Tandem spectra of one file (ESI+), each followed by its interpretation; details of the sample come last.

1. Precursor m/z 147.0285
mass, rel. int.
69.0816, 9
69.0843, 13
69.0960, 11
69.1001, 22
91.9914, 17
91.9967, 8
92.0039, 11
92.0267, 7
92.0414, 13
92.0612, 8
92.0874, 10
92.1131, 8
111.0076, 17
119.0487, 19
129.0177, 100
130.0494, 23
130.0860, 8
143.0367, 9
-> The ion is C5H7O5+. Some main peaks are unassigned, so the spectrum may be mixed. Eluted at 1.1 min.

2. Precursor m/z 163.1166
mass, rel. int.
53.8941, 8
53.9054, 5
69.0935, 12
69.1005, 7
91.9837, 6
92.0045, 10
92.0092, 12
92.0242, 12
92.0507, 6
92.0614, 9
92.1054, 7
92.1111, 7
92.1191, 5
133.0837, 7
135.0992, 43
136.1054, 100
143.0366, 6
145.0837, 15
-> Neutral losses: HCN to 136.1054. No confident formula. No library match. Eluted at 3.7 min.

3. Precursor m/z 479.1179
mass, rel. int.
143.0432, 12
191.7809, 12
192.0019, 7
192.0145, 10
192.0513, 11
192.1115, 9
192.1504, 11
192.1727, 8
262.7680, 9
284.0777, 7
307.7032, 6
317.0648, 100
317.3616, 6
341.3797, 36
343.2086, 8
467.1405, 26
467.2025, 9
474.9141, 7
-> The ion is C22H23O12+. Eluted at 4.5 min.

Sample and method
Organism or sample type: Homo sapiens
Instrument: LTQ Orbitrap
Material: urine
Treatment: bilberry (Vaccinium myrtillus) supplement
Method: positive ionization, DDA, LTQ Orbitrap
Time: 120 min
Study: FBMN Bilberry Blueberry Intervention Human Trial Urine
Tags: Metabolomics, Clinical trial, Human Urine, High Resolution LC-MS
